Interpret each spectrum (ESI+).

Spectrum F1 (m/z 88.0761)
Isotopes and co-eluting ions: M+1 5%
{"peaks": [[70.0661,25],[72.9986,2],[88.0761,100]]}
The ion is C4H10NO+. RT 29.7 min. Energy setting: 30.
Chance of each structure: Diethanolamine, OCCNCCO as [M+H-H2O]+: 28%; 1,2-dimethylaziridin-2-ol, CN1CC1(C)O as [M+H]+: 5%; 2-(1-Aziridinyl)ethanol, OCCN1CC1 as [M+H]+: 4%; not listed: 63%

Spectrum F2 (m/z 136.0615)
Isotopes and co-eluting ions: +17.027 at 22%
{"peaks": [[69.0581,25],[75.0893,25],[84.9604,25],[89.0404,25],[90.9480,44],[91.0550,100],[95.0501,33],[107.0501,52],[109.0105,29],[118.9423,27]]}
Best ion formula, uncertain: C5H6N5+. RT 29.7 min. Energy setting: 30.

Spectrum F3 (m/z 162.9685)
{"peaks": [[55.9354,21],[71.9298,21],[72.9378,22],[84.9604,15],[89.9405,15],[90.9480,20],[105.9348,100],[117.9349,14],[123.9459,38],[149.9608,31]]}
Likely inorganic or metal-containing ion. RT 29.6 min. Energy setting: 30.

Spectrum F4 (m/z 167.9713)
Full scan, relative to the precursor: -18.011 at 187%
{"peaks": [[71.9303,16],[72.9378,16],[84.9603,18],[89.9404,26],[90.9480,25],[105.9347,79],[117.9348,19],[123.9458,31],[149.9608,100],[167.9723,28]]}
Likely inorganic or metal-containing ion. RT 29.8 min. Energy setting: 30.

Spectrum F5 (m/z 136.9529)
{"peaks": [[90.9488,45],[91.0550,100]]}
Reads as iron adduct ion (FeCH5O4+). This scan alone may not settle the call. RT 29.6 min. Energy setting: 30.

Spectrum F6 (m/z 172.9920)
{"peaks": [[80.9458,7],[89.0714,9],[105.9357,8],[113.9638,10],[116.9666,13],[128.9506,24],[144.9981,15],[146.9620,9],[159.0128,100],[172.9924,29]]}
Likely inorganic or metal-containing ion. RT 29.8 min. Energy setting: 30.

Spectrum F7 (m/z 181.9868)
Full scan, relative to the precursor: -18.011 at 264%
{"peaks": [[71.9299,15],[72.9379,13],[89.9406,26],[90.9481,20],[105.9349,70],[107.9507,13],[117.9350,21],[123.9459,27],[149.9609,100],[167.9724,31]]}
Likely inorganic or metal-containing ion. RT 29.7 min. Energy setting: 30.

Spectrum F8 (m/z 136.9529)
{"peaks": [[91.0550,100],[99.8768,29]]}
Reads as iron adduct ion (FeCH5O4+). This scan alone may not settle the call. RT 29.8 min. Energy setting: 30.

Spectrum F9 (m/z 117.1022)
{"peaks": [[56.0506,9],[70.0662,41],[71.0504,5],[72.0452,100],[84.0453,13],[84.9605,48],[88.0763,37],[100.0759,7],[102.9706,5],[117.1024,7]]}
Ion C5H13N2O+, likely [M+H]+ of C5H12N2O; structure open. This scan alone may not settle the call. The spectrum may be mixed. RT 29.8 min. Energy setting: 30.
Chance of each structure for C5H12N2O [M+H]+: Tetramethylurea, CN(C)C(=O)N(C)C: 48%; 3-amino-N,N-dimethylpropanamide, CN(C)C(=O)CCN: 3%; not listed: 49%

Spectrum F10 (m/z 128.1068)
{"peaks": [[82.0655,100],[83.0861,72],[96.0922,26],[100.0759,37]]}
Ion C7H14NO+, likely [M+H]+ of C7H13NO; structure open. RT 29.7 min. Energy setting: 30.
Chance of each structure for C7H13NO [M+H]+: N-Cyclohexylformamide, O=CNC1CCCCC1: 30%; Cyclohexanecarboxamide, NC(=O)C1CCCCC1: 6%; not listed: 64%

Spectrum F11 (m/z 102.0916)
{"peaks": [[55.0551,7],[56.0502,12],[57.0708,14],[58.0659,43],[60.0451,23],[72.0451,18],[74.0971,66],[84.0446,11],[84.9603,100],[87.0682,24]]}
Best ion formula, uncertain: C5H12NO+. RT 29.7 min. Energy setting: 30.

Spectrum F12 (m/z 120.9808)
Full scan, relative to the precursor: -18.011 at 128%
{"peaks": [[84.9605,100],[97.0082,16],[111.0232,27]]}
Likely inorganic or metal-containing ion. This scan alone may not settle the call. RT 29.8 min. Energy setting: 30.

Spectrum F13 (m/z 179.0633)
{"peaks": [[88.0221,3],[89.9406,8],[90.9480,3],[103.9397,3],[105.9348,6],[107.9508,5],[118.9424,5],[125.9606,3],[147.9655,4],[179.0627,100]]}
Likely inorganic or metal-containing ion. RT 29.8 min. Energy setting: 30.

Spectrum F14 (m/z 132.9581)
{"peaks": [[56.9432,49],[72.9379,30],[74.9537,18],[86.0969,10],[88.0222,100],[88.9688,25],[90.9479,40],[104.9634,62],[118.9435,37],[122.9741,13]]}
Likely inorganic or metal-containing ion. The spectrum may be mixed. RT 29.8 min. Energy setting: 30.

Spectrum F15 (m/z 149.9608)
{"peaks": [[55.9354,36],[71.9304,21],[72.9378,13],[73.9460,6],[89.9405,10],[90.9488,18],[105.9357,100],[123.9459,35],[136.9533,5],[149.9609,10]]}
Likely inorganic or metal-containing ion. RT 29.6 min. Energy setting: 30.

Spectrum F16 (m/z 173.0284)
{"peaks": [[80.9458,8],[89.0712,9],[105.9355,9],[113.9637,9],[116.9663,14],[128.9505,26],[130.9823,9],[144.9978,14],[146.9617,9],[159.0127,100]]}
Likely inorganic or metal-containing ion. RT 29.7 min. Energy setting: 30.

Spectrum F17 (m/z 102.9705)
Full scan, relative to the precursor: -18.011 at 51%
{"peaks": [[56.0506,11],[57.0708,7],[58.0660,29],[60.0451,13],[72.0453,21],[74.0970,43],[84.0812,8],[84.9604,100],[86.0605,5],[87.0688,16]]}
Mass differences fit H2O to 84.9604. RT 29.8 min. Energy setting: 30.

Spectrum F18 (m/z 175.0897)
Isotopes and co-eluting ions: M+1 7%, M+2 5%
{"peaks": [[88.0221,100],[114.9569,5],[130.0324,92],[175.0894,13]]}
Ion C7H15N2OS+, likely [M+H]+ of C7H14N2OS; structure open. RT 29.8 min. Energy setting: 30.
Chance of each structure for C7H14N2OS [M+H]+: N,N-dimethylmorpholine-4-carbothioamide, CN(C)C(=S)N1CCOCC1: 36%; not listed: 64%

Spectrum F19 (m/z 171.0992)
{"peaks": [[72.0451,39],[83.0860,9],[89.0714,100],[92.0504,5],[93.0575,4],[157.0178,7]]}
The ion is C12H12N+. The selected precursor is its M+1 isotope peak. RT 29.8 min. Energy setting: 30.

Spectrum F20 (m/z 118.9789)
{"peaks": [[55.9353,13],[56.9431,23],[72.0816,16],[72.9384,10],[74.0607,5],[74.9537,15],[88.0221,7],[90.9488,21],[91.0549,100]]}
Likely inorganic or metal-containing ion. This scan alone may not settle the call. The spectrum may be mixed. RT 29.8 min. Energy setting: 30.

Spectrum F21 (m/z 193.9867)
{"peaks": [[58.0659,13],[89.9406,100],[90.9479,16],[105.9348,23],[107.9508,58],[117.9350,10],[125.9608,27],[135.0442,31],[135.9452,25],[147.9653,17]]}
Likely inorganic or metal-containing ion. RT 29.8 min. Energy setting: 30.

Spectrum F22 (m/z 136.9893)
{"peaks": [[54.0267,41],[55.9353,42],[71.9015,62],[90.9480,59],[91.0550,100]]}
Likely inorganic or metal-containing ion. This scan alone may not settle the call. RT 29.7 min. Energy setting: 30.

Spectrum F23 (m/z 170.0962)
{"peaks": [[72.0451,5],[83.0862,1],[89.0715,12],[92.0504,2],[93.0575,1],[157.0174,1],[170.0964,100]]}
The ion is C12H12N+. RT 29.7 min. Energy setting: 30.

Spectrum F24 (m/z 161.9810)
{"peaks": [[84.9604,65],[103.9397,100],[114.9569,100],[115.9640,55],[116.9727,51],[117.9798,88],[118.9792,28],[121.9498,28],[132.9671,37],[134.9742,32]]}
Likely inorganic or metal-containing ion. RT 29.7 min. Energy setting: 30.

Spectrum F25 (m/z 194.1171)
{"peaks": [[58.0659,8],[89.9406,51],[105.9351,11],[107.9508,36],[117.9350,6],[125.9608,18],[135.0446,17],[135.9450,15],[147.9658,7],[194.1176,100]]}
Best ion formula, uncertain: C11H16NO2+. Much of the strong signal is not assigned to this ion. The spectrum may be mixed. RT 29.7 min. Energy setting: 30.

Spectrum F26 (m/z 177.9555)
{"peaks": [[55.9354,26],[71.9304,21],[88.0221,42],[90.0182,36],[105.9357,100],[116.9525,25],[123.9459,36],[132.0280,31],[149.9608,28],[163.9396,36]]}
Likely inorganic or metal-containing ion. RT 29.8 min. Energy setting: 30.

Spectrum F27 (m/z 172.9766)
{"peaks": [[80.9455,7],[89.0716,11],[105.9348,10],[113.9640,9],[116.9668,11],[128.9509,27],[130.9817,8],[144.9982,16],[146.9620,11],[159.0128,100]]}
Likely inorganic or metal-containing ion. RT 29.6 min. Energy setting: 30.

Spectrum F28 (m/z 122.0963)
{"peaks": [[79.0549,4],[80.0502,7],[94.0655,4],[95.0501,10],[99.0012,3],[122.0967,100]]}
The ion is C8H12N+. RT 29.7 min. Energy setting: 30.
Chance of each structure for C8H11N [M+H]+: 9-azabicyclo[4.2.1]nona-1(8),6-diene, c1cc2[nH]c1CCCC2: 14%; not listed: 86%

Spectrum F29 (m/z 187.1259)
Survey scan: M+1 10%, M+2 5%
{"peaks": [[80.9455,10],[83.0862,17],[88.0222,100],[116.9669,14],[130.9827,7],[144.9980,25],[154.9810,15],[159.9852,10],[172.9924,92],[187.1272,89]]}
Ion C9H19N2S+, likely [M+H]+ of C9H18N2S; structure open. RT 29.7 min. Energy setting: 30.

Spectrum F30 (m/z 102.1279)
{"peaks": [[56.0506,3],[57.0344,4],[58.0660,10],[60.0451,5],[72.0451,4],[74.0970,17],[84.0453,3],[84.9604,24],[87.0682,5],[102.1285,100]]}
Best ion formula, uncertain: C6H16N+. RT 29.8 min. Energy setting: 30.

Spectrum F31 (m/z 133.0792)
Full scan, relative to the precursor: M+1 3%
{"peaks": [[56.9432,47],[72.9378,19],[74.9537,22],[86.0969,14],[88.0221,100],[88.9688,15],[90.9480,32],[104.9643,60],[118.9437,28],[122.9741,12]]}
Best ion formula, uncertain: C5H13N2S+. Much of the strong signal is not assigned to this ion. RT 29.7 min. Energy setting: 30.

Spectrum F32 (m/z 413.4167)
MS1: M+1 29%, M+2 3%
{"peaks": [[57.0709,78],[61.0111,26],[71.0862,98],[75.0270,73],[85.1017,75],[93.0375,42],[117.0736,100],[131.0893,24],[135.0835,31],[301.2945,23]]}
Small ions: 85.1017 C6H13+, 71.0862 C5H11+. RT 29.8 min. Energy setting: 30.

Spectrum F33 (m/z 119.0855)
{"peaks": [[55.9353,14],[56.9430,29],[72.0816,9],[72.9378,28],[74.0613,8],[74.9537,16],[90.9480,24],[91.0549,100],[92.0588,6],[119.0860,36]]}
The ion is C9H11+. May be an in-source fragment. RT 29.8 min. Energy setting: 30.

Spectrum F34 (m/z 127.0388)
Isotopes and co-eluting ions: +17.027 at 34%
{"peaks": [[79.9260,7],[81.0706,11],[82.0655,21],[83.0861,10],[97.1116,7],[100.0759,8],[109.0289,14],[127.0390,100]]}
Best ion formula, uncertain: C6H7O3+. RT 29.8 min. Energy setting: 30.

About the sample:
Source: Homo sapiens
MS platform: Agilent 6545 QTOF
Preparation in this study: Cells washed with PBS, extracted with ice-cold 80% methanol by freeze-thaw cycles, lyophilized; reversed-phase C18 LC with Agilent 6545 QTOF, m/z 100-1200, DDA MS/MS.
Sample metadata: genotype: control (empty vector); extract: 80% methanol; material: breast cancer cells; strain: MDA-MB-231; chromatography: Reversed phase; Agilent InfityLab Poroshell 120 SB-C18 (100 x 2.1mm, 2.7um)
Dataset: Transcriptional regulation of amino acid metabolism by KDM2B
